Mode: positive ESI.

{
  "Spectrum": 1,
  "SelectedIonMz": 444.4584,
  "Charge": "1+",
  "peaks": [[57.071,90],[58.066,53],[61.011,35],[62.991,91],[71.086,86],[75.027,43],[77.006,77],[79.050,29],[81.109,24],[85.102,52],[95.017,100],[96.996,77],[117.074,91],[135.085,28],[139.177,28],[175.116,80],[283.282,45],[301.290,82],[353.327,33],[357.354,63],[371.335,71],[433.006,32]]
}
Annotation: Low-mass fragments fit 85.102 C6H13+, 71.086 C5H11+. Elutes at 18.9 min. Collision energy 30.

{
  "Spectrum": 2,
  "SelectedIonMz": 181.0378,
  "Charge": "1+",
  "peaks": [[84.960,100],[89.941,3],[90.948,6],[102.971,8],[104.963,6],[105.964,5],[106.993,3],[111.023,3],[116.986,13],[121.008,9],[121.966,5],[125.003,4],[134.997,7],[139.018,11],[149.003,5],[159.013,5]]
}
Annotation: Reads as inorganic or metal-containing ion. Elutes at 18.9 min. Collision energy 30.

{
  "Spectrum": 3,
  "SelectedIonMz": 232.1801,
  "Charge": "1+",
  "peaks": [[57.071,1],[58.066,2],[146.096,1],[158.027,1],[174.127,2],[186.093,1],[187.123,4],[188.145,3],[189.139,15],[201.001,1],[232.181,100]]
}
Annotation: Ion formula probably C14H22N3+. A better scan would help confirm this. Elutes at 18.9 min. Collision energy 30.
Annotated peaks: 232.181 = C14H22N3+ (precursor); 189.139 = C12H17N2+ (C2H5N lost); 188.145 = C13H18N+ (CH4N2 lost); 187.123 = C12H15N2+ (C2H7N lost); 58.066 = C3H8N+; 57.071 = C4H9+

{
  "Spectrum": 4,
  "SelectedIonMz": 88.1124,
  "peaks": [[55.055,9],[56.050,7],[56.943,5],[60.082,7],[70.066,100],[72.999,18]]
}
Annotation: Not annotated. Elutes at 18.9 min. Collision energy 30.

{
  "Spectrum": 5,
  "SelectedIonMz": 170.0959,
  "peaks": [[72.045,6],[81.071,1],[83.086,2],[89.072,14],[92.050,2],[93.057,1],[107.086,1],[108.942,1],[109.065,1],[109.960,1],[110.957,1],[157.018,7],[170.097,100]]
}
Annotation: Composition C12H12N+; not identified further. Elutes at 18.9 min. Collision energy 30.

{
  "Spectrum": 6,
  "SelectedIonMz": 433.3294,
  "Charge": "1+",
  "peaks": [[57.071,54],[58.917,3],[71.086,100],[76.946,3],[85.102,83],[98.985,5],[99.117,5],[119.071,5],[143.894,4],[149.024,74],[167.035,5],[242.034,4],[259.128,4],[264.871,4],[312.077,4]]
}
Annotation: Likely formula C27H44O4 ([M+H]+, ion C27H45O4+). Elutes at 18.9 min. Collision energy 30.
Candidates for C27H44O4 [M+H]+, with the chance of each: CC(C)CCCCCCCOC(=O)c1ccccc1C(=O)OCCCCCCC(C)C, p=14%; 2-O-decyl 1-O-nonyl benzene-1,2-dicarboxylate, CCCCCCCCCCOC(=O)c1ccccc1C(=O)OCCCCCCCCC, p=9%; other, p=77%
Annotated peaks: 167.035 = C8H7O4+; 149.024 = C8H5O3+; 119.071 = C5H11O3+; 99.117 = C7H15+; 85.102 = C6H13+; 71.086 = C5H11+; 57.071 = C4H9+

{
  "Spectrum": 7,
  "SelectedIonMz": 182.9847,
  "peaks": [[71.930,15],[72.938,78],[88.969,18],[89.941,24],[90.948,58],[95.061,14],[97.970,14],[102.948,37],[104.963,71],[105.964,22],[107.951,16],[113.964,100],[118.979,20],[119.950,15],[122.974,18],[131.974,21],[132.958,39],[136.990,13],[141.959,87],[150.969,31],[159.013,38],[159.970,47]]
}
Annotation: Reads as inorganic or metal-containing ion. Elutes at 18.9 min. Collision energy 30.

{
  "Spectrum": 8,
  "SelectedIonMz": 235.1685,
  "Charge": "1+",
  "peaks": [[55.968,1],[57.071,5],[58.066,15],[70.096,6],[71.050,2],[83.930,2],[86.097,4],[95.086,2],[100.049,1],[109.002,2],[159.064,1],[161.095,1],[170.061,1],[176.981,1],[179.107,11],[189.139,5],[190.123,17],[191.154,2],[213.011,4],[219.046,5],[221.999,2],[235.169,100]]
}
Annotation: Losses from the precursor: C4H8 to 179.107. Low-mass fragments fit 95.086 C7H11+, 86.097 C5H12N+, 71.050 C4H7O+, 57.071 C4H9+. Commonly read as 86.097 (leucine or isoleucine immonium), though other structures fit. Elutes at 18.9 min. Collision energy 30.

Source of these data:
Organism: Homo sapiens
Acquired on: Agilent 6545 QTOF
Preparation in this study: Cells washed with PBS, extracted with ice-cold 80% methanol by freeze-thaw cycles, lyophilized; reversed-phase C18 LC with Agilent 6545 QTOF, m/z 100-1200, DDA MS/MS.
Run details: genotype: KDM2B knockdown (shKDM2B); strain: MDA-MB-231; extract: 80% methanol; material: breast cancer cells; chromatography: Reversed phase; Agilent InfityLab Poroshell 120 SB-C18 (100 x 2.1mm, 2.7um)
Title: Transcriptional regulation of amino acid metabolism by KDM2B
